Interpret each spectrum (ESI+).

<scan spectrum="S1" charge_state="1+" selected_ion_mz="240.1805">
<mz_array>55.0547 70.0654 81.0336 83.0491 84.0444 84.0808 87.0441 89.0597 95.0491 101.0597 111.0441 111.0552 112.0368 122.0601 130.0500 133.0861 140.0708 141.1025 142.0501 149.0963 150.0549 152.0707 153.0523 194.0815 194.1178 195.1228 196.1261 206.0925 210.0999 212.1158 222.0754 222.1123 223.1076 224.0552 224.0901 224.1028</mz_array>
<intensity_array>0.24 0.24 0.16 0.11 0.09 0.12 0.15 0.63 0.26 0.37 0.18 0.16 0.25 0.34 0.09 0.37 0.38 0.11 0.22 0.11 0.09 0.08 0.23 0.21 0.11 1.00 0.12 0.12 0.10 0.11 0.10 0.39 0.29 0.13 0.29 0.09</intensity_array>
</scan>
Composition C10H26NO5+; not identified further. This scan alone may not settle the call. It comes off at 0.6 min.

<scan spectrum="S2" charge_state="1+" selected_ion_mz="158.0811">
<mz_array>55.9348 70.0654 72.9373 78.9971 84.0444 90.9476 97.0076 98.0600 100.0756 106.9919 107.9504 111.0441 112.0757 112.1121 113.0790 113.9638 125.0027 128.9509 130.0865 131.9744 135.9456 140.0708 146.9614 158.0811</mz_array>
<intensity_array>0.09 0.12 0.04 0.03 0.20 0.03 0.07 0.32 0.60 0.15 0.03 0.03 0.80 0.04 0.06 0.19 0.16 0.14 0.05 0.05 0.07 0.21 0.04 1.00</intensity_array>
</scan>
Ion C7H12NO3+, likely [M+H]+ of C7H11NO3; structure open. (p = 0.80). It comes off at 0.6 min.
Peaks: 70.0654 C4H8N+ (loss of C3H4O3); 84.0444 C4H6NO+ (loss of C3H6O2); 98.0600 C5H8NO+ (loss of C2H4O2); 100.0756 C5H10NO+ (loss of C2H2O2); 111.0441 C6H7O2+ (loss of CH5NO); 112.0757 C6H10NO+ (loss of CH2O2); 130.0865 C6H12NO2+ (loss of CO); 140.0708 C7H10NO2+ (loss of H2O); 158.0811 C7H12NO3+ (precursor)
Ranked candidates for C7H11NO3 [M+H]+: N-acetylproline, CC(=O)N1CCCC1C(=O)O 14%; other 86%

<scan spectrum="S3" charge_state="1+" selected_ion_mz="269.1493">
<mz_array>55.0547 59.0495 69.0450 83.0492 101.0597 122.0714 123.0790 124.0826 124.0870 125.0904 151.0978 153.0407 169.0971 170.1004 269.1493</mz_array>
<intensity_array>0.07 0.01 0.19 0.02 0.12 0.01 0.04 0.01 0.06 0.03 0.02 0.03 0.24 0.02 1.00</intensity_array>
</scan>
Ion formula probably C13H21N2O4+. (p = 0.69). It comes off at 0.5 min.
Peaks: 55.0547 C4H7+; 59.0495 C3H7O+; 69.0450 C3H5N2+; 83.0492 C5H7O+; 101.0597 C5H9O2+; 169.0971 C8H13N2O2+; 269.1493 C13H21N2O4+ (precursor)
Ranked candidates for C13H21N2O4 [M]+: O=C(O)CCCCn1cc[n+](CCCCC(=O)O)c1 (in silico) 17%; other 83%

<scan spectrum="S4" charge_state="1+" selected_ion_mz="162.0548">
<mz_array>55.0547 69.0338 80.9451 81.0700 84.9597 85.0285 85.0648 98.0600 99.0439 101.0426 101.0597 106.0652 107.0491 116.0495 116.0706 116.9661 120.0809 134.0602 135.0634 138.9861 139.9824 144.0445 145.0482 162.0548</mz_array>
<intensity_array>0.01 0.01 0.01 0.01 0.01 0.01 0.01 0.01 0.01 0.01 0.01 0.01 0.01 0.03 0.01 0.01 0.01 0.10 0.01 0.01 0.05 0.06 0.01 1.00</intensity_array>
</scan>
Ion C9H8NO2+, likely [M+H]+ of C9H7NO2; structure open. (p = 0.75). It comes off at 0.5 min.
Peaks: 69.0338 C4H5O+ (loss of C5H3NO); 85.0285 C4H5O2+ (loss of C5H3N); 106.0652 C7H8N+ (loss of C2O2); 107.0491 C7H7O+ (loss of C2HNO); 116.0495 C8H6N+ (loss of CH2O2); 134.0602 C8H8NO+ (loss of CO); 144.0445 C9H6NO+ (loss of H2O); 162.0548 C9H8NO2+ (precursor)
Ranked candidates for C9H7NO2 [M+H]+: 3-hydroxy-1H-quinolin-2-one, O=c1[nH]c2ccccc2cc1O 8%; 5-Methylisatin, Cc1ccc2c(c1)C(=O)C(=O)N2 3%; other 89%

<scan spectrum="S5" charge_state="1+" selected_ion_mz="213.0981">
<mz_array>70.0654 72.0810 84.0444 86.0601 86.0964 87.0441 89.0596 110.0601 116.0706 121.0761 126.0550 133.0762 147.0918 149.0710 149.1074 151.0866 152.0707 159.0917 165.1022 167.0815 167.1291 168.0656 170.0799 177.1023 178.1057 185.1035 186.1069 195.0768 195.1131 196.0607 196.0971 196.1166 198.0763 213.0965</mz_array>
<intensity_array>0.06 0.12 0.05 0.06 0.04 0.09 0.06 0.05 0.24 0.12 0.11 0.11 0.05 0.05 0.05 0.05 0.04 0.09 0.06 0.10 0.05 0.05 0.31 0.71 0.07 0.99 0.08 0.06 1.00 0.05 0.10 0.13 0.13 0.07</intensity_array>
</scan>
Ion formula probably C8H13N4O3+. It comes off at 0.5 min.

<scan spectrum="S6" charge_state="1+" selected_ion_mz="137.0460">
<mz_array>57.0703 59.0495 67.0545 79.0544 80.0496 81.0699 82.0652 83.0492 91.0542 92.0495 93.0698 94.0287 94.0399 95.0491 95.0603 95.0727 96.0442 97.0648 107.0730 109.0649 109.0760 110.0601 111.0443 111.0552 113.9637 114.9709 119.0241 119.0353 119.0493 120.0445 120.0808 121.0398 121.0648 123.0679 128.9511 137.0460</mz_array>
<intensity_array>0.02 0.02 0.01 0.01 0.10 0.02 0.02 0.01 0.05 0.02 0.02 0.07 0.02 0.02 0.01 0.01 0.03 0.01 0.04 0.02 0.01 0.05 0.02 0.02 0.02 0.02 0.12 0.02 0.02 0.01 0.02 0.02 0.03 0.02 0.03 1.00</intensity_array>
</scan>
Ion formula probably C5H5N4O+. This scan alone may not settle the call. It comes off at 0.5 min.

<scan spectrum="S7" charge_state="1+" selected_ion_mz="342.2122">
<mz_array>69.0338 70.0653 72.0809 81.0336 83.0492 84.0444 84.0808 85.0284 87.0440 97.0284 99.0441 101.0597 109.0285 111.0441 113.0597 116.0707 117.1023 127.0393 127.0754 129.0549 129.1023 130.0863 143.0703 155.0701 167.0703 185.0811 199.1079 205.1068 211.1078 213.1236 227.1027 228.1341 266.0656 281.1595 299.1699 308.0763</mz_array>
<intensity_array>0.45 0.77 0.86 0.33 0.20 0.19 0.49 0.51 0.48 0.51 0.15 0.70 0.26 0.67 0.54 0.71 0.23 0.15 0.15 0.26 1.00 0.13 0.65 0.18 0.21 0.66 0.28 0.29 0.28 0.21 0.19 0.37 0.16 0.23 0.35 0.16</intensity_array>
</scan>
Ion formula probably C14H32NO8+. The call may need more than this one scan. (p = 0.65). It comes off at 0.5 min.
Peaks: 69.0338 C4H5O+; 81.0336 C5H5O+; 83.0492 C5H7O+; 85.0284 C4H5O2+; 87.0440 C4H7O2+; 97.0284 C5H5O2+; 99.0441 C5H7O2+; 101.0597 C5H9O2+; 109.0285 C6H5O2+; 111.0441 C6H7O2+; 113.0597 C6H9O2+; 127.0393 C6H7O3+; 127.0754 C7H11O2+; 129.0549 C6H9O3+; 143.0703 C7H11O3+; 155.0701 C8H11O3+; 167.0703 C9H11O3+; 185.0811 C9H13O4+; 281.1595 C12H25O7+ (loss of C2H7NO); 299.1699 C12H27O8+ (loss of C2H5N)

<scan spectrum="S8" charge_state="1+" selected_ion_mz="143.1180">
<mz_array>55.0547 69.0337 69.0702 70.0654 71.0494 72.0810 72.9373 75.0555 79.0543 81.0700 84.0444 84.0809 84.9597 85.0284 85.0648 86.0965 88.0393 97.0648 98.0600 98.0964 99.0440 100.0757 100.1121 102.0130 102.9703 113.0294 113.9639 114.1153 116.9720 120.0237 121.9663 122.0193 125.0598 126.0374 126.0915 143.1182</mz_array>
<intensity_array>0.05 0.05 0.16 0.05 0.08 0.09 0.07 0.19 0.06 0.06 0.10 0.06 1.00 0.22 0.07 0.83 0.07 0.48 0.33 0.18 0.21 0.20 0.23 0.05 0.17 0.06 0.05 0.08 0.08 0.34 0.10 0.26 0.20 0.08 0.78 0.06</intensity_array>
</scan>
Ion formula probably C7H15N2O+. (p = 0.81). It comes off at 0.6 min.
Peaks: 55.0547 C4H7+ (loss of C3H8N2O); 69.0337 C4H5O+ (loss of C3H10N2); 69.0702 C5H9+ (loss of C2H6N2O); 70.0654 C4H8N+ (loss of C3H7NO); 71.0494 C4H7O+ (loss of C3H8N2); 72.0810 C4H10N+ (loss of C3H5NO); 75.0555 C2H7N2O+ (loss of C5H8); 79.0543 C6H7+ (loss of CH8N2O); 81.0700 C6H9+ (loss of CH6N2O); 84.0444 C4H6NO+ (loss of C3H9N); 84.0809 C5H10N+ (loss of C2H5NO); 85.0648 C5H9O+ (loss of C2H6N2); 86.0965 C5H12N+ (loss of C2H3NO); 97.0648 C6H9O+ (loss of CH6N2); 98.0600 C5H8NO+ (loss of C2H7N); 98.0964 C6H12N+ (loss of CH3NO); 100.0757 C5H10NO+ (loss of C2H5N); 100.1121 C6H14N+ (loss of HNCO); 126.0915 C7H12NO+ (loss of NH3); 143.1182 C7H15N2O+ (precursor)

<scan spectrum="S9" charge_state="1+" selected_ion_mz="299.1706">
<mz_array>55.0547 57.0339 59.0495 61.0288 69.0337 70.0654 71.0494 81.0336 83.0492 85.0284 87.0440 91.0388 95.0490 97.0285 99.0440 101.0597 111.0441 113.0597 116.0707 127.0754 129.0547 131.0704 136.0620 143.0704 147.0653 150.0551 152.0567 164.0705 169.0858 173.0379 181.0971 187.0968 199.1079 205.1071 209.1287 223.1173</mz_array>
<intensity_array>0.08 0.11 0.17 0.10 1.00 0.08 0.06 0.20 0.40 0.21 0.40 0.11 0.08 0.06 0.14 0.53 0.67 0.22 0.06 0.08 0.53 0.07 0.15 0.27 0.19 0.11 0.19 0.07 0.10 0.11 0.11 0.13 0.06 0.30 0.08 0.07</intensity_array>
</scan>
Ion formula probably C12H27O8+. (p = 0.78). It comes off at 0.5 min.
Peaks: 55.0547 C4H7+; 57.0339 C3H5O+; 59.0495 C3H7O+; 61.0288 C2H5O2+; 69.0337 C4H5O+; 71.0494 C4H7O+; 81.0336 C5H5O+; 83.0492 C5H7O+; 85.0284 C4H5O2+; 87.0440 C4H7O2+; 91.0388 C3H7O3+; 95.0490 C6H7O+; 97.0285 C5H5O2+; 99.0440 C5H7O2+; 101.0597 C5H9O2+; 111.0441 C6H7O2+; 113.0597 C6H9O2+; 127.0754 C7H11O2+; 129.0547 C6H9O3+; 131.0704 C6H11O3+; 143.0704 C7H11O3+; 147.0653 C6H11O4+; 169.0858 C9H13O3+; 187.0968 C9H15O4+; 205.1071 C9H17O5+ (loss of C3H10O3); 223.1173 C9H19O6+ (loss of C3H8O2)

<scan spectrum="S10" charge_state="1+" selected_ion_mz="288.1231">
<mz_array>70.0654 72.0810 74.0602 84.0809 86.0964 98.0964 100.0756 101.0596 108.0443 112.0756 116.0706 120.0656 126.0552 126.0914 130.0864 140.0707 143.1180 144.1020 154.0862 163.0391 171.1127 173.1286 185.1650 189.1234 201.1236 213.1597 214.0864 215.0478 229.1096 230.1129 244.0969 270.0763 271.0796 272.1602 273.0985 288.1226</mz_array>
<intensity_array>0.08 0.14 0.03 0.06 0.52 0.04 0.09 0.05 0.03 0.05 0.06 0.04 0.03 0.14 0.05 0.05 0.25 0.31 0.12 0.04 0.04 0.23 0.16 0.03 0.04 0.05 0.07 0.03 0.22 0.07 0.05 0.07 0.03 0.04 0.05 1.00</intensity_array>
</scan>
Ion formula probably C16H18NO4+. (p = 0.59). It comes off at 0.6 min.
Peaks: 70.0654 C4H8N+; 72.0810 C4H10N+; 74.0602 C3H8NO+; 84.0809 C5H10N+; 86.0964 C5H12N+; 98.0964 C6H12N+; 100.0756 C5H10NO+; 101.0596 C5H9O2+; 108.0443 C6H6NO+; 112.0756 C6H10NO+; 116.0706 C5H10NO2+; 120.0656 C4H10NO3+; 126.0552 C6H8NO2+; 126.0914 C7H12NO+; 130.0864 C6H12NO2+; 140.0707 C7H10NO2+; 154.0862 C8H12NO2+; 163.0391 C9H7O3+; 214.0864 C13H12NO2+ (loss of C3H6O2); 229.1096 C14H15NO2+•; 244.0969 C14H14NO3+ (loss of C2H4O); 288.1226 C16H18NO4+ (precursor)

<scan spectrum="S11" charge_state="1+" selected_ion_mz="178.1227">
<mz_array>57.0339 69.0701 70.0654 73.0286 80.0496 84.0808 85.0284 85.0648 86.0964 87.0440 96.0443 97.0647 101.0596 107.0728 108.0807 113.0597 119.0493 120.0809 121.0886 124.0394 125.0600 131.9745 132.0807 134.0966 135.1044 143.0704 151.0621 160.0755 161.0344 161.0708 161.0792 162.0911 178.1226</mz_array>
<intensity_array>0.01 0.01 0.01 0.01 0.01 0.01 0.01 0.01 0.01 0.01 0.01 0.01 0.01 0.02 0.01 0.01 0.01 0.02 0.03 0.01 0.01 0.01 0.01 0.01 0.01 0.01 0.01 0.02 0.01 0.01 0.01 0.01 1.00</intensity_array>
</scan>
Ion formula probably C11H16NO+. (p = 0.78). It comes off at 0.5 min.
Peaks: 57.0339 C3H5O+; 69.0701 C5H9+; 70.0654 C4H8N+; 80.0496 C5H6N+ (loss of C6H10O); 84.0808 C5H10N+ (loss of C6H6O); 85.0648 C5H9O+ (loss of C6H7N); 86.0964 C5H12N+ (loss of C6H4O); 96.0443 C5H6NO+ (loss of C6H10); 97.0647 C6H9O+ (loss of C5H7N); 107.0728 C7H9N+•; 108.0807 C7H10N+ (loss of C4H6O); 119.0493 C8H7O+ (loss of C3H9N); 120.0809 C8H10N+ (loss of C3H6O); 121.0886 C8H11N+•; 132.0807 C9H10N+ (loss of C2H6O); 134.0966 C9H12N+ (loss of C2H4O); 135.1044 C9H13N+•; 162.0911 C10H12NO+ (loss of CH4); 178.1226 C11H16NO+ (precursor)

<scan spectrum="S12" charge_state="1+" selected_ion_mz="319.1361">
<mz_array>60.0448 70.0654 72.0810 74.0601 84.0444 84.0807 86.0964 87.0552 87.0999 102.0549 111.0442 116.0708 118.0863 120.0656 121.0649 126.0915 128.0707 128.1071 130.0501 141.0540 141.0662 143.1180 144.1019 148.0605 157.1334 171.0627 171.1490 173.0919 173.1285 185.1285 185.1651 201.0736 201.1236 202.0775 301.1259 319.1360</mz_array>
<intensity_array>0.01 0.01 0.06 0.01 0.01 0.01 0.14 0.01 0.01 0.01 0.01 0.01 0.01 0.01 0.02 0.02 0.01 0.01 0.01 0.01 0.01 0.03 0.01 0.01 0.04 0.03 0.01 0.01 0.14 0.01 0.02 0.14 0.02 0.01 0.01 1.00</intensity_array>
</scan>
Low-mass fragments fit 173.1285 C8H17N2O2+, 173.0919 C7H13N2O3+, 171.1490 C9H19N2O+, 157.1334 C8H17N2O+, 148.0605 C5H10NO4+, 144.1019 C7H14NO2+, 143.1180 C7H15N2O+, 141.0662 C6H9N2O2+, 130.0501 C5H8NO3+, 128.1071 C7H14NO+, 128.0707 C6H10NO2+, 126.0915 C7H12NO+, 121.0649 C8H9O+, 120.0656 C4H10NO3+, 118.0863 C5H12NO2+, 116.0708 C5H10NO2+, 111.0442 C6H7O2+, 102.0549 C4H8NO2+, 87.0552 C3H7N2O+, 86.0964 C5H12N+, 84.0807 C5H10N+, 84.0444 C4H6NO+, 74.0601 C3H8NO+, 72.0810 C4H10N+, 70.0654 C4H8N+, 60.0448 C2H6NO+. No formula scored well. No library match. It comes off at 0.5 min.

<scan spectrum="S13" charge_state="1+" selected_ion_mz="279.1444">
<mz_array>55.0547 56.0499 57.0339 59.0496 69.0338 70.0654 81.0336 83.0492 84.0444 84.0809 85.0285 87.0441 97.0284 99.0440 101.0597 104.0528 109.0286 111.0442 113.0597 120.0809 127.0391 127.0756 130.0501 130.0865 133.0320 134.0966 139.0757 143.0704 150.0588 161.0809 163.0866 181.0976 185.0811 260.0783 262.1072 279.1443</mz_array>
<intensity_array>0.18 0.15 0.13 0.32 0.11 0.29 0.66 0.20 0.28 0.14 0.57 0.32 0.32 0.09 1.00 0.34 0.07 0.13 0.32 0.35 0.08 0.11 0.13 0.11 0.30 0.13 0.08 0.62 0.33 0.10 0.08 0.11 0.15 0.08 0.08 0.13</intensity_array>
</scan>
Low-mass fragments fit 161.0809 C7H13O4+, 143.0704 C7H11O3+, 134.0966 C9H12N+, 130.0865 C6H12NO2+, 130.0501 C5H8NO3+, 127.0756 C7H11O2+, 120.0809 C8H10N+, 113.0597 C6H9O2+, 101.0597 C5H9O2+, 99.0440 C5H7O2+, 87.0441 C4H7O2+, 85.0285 C4H5O2+, 84.0809 C5H10N+, 84.0444 C4H6NO+, 83.0492 C5H7O+, 70.0654 C4H8N+, 69.0338 C4H5O+, 59.0496 C3H7O+, 57.0339 C3H5O+, 56.0499 C3H6N+, 55.0547 C4H7+. No formula scored well. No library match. It comes off at 0.5 min.

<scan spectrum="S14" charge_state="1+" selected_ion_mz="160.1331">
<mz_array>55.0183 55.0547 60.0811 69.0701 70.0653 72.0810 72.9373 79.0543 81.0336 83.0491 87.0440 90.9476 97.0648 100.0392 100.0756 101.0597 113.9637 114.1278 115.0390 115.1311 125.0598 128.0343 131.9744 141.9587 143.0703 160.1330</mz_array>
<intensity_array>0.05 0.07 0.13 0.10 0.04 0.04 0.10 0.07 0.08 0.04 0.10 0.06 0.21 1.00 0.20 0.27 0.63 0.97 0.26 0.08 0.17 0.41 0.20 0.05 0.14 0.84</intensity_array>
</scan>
Ion formula probably C8H18NO2+. It comes off at 0.5 min.

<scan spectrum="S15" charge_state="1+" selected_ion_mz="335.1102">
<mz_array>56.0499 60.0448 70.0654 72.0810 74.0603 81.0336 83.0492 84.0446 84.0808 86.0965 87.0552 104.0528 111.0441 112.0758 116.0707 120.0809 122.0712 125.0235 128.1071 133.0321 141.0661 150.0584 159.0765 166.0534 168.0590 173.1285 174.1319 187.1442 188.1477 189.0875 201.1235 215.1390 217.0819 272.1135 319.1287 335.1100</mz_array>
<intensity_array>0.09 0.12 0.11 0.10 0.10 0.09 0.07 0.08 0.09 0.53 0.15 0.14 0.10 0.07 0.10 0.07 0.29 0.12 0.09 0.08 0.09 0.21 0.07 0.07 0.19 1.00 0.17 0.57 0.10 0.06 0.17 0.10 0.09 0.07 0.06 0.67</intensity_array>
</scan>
Low-mass fragments fit 173.1285 C8H17N2O2+, 159.0765 C6H11N2O3+, 141.0661 C6H9N2O2+, 128.1071 C7H14NO+, 125.0235 C6H5O3+, 122.0712 C6H8N3+, 120.0809 C8H10N+, 116.0707 C5H10NO2+, 112.0758 C6H10NO+, 111.0441 C6H7O2+, 87.0552 C3H7N2O+, 86.0965 C5H12N+, 84.0808 C5H10N+, 84.0446 C4H6NO+, 83.0492 C5H7O+, 81.0336 C5H5O+, 74.0603 C3H8NO+, 72.0810 C4H10N+, 70.0654 C4H8N+, 60.0448 C2H6NO+, 56.0499 C3H6N+. No formula scored well. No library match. It comes off at 0.5 min.

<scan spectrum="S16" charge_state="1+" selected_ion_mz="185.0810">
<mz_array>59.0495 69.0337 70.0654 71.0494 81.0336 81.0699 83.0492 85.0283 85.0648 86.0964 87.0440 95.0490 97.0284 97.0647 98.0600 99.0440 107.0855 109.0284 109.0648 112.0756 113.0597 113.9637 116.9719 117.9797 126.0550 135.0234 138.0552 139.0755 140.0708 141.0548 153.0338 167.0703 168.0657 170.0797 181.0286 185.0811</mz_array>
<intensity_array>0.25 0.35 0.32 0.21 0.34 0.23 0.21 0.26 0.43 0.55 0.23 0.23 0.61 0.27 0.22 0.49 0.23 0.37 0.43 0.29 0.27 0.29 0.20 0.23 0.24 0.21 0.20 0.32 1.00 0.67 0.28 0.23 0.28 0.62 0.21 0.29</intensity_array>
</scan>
Precursor loses H2O to 167.0703, CH2O2 to 139.0755. Low-mass fragments fit 167.0703 C9H11O3+, 141.0548 C7H9O3+, 140.0708 C7H10NO2+, 139.0755 C8H11O2+, 138.0552 C7H8NO2+, 126.0550 C6H8NO2+, 113.0597 C6H9O2+, 112.0756 C6H10NO+, 109.0648 C7H9O+, 109.0284 C6H5O2+, 107.0855 C8H11+, 99.0440 C5H7O2+, 97.0647 C6H9O+, 97.0284 C5H5O2+, 95.0490 C6H7O+, 87.0440 C4H7O2+, 85.0648 C5H9O+, 85.0283 C4H5O2+, 83.0492 C5H7O+, 81.0699 C6H9+, 81.0336 C5H5O+, 71.0494 C4H7O+, 69.0337 C4H5O+, 59.0495 C3H7O+. No formula scored well. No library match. It comes off at 0.5 min.
